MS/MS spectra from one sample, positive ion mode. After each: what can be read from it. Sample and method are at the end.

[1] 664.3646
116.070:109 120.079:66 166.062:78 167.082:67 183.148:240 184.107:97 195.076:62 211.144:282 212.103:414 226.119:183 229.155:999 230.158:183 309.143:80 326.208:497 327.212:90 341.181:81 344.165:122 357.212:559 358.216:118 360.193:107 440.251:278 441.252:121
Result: By mass alone: 116.070 C5H10NO2+. RT = 338 s

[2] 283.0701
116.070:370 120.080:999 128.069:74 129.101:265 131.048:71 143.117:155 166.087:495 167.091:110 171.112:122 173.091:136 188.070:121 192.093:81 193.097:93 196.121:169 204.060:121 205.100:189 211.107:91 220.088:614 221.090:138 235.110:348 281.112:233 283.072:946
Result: By mass alone: 116.070 C5H10NO2+. RT = 99 s

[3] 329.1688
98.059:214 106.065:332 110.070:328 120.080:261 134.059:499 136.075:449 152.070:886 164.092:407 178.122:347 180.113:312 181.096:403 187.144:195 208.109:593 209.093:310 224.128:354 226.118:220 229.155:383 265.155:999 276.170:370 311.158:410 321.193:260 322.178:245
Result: Precursor loses H2O to 311.158, CH2O2 + H2O to 265.155. Formula candidates: C15H25N2O6+ 0.56. If right, neutral C15H24N2O6, [M+H]+. If C15H25N2O6+: peaks explained: 311.158 C15H23N2O5+, 265.155 C14H21N2O3+, 229.155 C11H21N2O3+, 224.128 C12H18NO3+, 209.093 C10H13N2O3+, 187.144 C9H19N2O2+, 181.096 C9H13N2O2+, 178.122 C11H16NO+, 164.092 C6H14NO4+, 152.070 C8H10NO2+, 136.075 C8H10NO+, 134.059 C8H8NO+, 106.065 C7H8N+, 98.059 C5H8NO+. RT = 234 s

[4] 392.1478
100.038:53[C4H6NO2+] 136.973:100 149.024:70[C8H5O3+] 195.117:63[C15H15+] 215.036:63 223.111:80[C16H15O+] 233.049:51 234.091:108[C16H12NO+] 262.086:134[C17H12NO2+] 275.106:39[C19H15O2+] 279.100:164[C18H15O3+] 286.085:38[C19H12NO2+] 287.070:80[C19H11O3+] 304.095:57[C19H14NO3+ (C4H8O2 lost)] 318.122:82 319.133:38[C21H19O3+ (C2H3NO2 lost)] 328.133:156[C22H18NO2+ (CH2O2 + H2O lost)] 329.118:99[C22H17O3+ (CH5NO2 lost)] 346.143:98[C22H20NO3+ (CH2O2 lost)] 374.140:270[C23H20NO4+ (H2O lost)] 375.142:68 392.149:999[C23H22NO5+ (precursor)]
Result: Best ion formula, uncertain: C23H22NO5+. RT = 444 s

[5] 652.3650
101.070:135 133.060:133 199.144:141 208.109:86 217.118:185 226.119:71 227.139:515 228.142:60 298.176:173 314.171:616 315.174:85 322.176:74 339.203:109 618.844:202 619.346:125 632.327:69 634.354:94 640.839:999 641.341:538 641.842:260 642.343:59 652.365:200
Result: Best ion formula, uncertain: C30H50N7O9+. RT = 223 s

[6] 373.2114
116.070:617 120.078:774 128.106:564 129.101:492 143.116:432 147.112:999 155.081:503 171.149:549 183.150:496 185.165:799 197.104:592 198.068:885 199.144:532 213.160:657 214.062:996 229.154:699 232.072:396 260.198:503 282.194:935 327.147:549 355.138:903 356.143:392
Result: By mass alone: 116.070 C5H10NO2+. Formula candidates: C21H29N2O4+ 0.09. RT = 371 s

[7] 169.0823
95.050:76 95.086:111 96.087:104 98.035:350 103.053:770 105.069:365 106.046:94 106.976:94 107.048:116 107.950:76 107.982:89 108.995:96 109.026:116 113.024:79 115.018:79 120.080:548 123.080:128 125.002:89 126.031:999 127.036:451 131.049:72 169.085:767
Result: Not annotated. RT = 359 s

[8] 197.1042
98.058:75 103.053:32[C8H7+ (C5H6N2 lost)] 107.059:44[C6H7N2+ (C7H6 lost)] 115.053:23[C9H7+ (C4H6N2 lost)] 117.057:34 120.078:42 121.075:104[C7H9N2+ (C6H4 lost)] 122.083:107 123.091:138 128.061:171 129.069:237[C10H9+ (C3H4N2 lost)] 130.066:30 135.090:50 137.105:24 149.107:338 154.065:144[C11H8N+ (C2H5N lost)] 155.070:50 156.080:79[C11H10N+ (C2H3N lost)] 181.077:98[C12H9N2+ (CH4 lost)] 182.084:290 183.088:46 197.108:999[C13H13N2+ (precursor)]
Result: Ion C13H13N2+, likely [M+H]+ of C13H12N2; structure open. RT = 249 s

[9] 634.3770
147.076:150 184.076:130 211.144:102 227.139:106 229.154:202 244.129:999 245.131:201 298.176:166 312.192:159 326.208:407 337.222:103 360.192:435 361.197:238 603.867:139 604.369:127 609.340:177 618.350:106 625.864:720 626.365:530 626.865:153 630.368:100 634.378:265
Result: Precursor loses CH2O to 604.369. RT = 332 s

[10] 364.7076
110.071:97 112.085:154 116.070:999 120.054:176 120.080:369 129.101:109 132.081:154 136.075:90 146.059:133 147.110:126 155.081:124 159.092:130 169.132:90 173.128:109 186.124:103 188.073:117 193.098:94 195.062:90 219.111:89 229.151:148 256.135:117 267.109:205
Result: By mass alone: 147.110 C6H15N2O2+, 116.070 C5H10NO2+. RT = 335 s

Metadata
Organism: Photorhabdus or Xenorhabdus
Acquired on: impact
Preparation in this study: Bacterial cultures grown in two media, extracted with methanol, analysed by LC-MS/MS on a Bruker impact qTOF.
Method: Bruker impact qTOF LC-MS/MS
Extract: methanol
Material: bacterial culture extract
Study: PhotoXeno Thai screen
